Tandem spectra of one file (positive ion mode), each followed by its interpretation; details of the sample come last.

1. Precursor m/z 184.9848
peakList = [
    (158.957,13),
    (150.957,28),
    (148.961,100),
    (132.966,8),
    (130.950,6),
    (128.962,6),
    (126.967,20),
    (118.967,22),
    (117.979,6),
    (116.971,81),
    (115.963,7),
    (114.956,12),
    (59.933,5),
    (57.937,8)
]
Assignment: Likely inorganic or metal-containing ion. RT = 12.2 min

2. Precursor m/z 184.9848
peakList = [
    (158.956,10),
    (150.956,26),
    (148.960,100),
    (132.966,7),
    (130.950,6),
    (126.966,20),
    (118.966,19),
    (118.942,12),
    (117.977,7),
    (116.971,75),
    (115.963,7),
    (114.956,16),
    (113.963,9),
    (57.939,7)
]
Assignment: Likely inorganic or metal-containing ion. RT = 12.3 min

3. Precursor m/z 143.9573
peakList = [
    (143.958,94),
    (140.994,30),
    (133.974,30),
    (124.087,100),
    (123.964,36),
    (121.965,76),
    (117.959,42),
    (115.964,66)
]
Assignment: Likely inorganic or metal-containing ion. RT = 10.8 min

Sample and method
MS platform: impact
Study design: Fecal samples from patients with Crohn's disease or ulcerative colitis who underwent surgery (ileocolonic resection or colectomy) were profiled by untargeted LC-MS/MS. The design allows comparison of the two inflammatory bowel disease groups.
Run details: run type: blank
Title: SEED Grants - IBD Fecal
Tags: GNPS, IBD, Fecal, Metabolomics
